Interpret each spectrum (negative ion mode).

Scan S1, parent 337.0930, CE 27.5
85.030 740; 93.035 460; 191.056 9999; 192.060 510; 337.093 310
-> Likely formula C16H18O8 ([M-H]-, ion C16H17O8-). Class: Organooxygen compounds. Estimated probability 0.86.
Structure candidates for C16H18O8 [M-H]-, most likely first: 0.30 O=C(C=Cc1ccc(O)cc1)OC1CC(O)(C(=O)O)CC(O)C1O; 0.17 O=C(C=Cc1ccc(O)cc1)OC1(C(=O)O)CC(O)C(O)C(O)C1; 0.12 O=C(C=Cc1ccc(O)cc1)OC(=O)C1(O)CC(O)C(O)C(O)C1; 0.41 something else
Peaks: 337.093: precursor; 191.056: C7H11O6- (loss of C9H6O2); 93.035: C6H5O-; 85.030: C4H5O2-

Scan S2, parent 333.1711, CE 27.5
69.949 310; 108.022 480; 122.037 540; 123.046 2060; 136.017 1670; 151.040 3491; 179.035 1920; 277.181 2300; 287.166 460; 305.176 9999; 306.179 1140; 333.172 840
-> Ion formula probably C19H25O5-. Estimated probability 0.61.
Peaks: 333.172: precursor; 305.176: C18H25O4- (loss of CO); 287.166: C18H23O3- (loss of CH2O2); 277.181: C17H25O3- (loss of C2O2); 179.035: C9H7O4- (loss of C10H18O); 151.040: C8H7O3- (loss of C11H18O2); 136.017: C7H4O3-•; 123.046: C7H7O2-

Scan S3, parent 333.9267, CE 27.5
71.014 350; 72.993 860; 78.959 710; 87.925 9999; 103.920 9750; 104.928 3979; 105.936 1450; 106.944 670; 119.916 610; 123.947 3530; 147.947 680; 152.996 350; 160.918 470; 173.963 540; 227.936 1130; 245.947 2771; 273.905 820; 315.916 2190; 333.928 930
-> Likely inorganic or metal-containing ion. Estimated probability 0.80.

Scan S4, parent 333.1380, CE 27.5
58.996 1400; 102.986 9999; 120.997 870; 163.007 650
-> Ranked ion formulas (unconfirmed): C15H25O6S-, score 0.59. If right, neutral C15H26O6S, [M-H]-. Assuming C15H25O6S-: fragment formulas: 163.007 C5H7O4S-, 120.997 C3H5O3S-, 102.986 C3H3O2S-, 58.996 C2H3S-. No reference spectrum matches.

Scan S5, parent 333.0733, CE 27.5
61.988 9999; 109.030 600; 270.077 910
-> By mass alone: 109.030 C6H5O2-. Ranked ion formulas (unconfirmed): C15H13N2O7-, score 0.35. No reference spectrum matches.

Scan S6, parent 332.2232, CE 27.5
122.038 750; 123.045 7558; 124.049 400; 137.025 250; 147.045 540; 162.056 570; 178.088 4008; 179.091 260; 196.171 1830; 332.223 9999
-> Ion formula probably C20H30NO3-. Estimated probability 0.61.
Peaks: 332.223: precursor; 196.171: C12H22NO- (loss of C8H8O2); 178.088: C10H12NO2- (loss of C10H18O); 162.056: C9H8NO2- (loss of C11H22O); 147.045: C9H7O2- (loss of C11H23NO); 123.045: C7H7O2-

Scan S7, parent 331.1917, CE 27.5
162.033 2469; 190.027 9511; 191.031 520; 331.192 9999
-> Ion formula probably C20H27O4-. Estimated probability 0.85.
Structure candidates for C20H28O4 [M-H]-, most likely first: 0.13 Chrom-5,7-diol-4-one, 2-undecyl-, CCCCCCCCCCCc1cc(=O)c2c(O)cc(O)cc2o1; 0.87 something else
Peaks: 331.192: precursor; 190.027: C10H6O4-•; 162.033: C9H6O3-•

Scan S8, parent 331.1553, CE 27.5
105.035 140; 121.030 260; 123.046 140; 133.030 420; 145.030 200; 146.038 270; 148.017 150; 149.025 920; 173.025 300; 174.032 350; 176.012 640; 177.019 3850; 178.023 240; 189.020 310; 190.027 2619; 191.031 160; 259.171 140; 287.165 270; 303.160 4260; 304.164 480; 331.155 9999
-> Likely formula C19H24O5 ([M-H]-, ion C19H23O5-). Estimated probability 0.78.
Peaks: 331.155: precursor; 303.160: C18H23O4- (loss of CO); 287.165: C18H23O3- (loss of CO2); 190.027: C10H6O4-•; 177.019: C9H5O4- (loss of C10H18O); 149.025: C8H5O3- (loss of C11H18O2); 145.030: C9H5O2- (loss of C10H18O3); 133.030: C8H5O2- (loss of C11H18O3); 121.030: C7H5O2-

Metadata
Species named by the depositors: Houttuynia cordata
MS platform: Q Exactive
Dataset: Reference metabolome of Houttuynia cordata, several tissues, redundant spectra removed
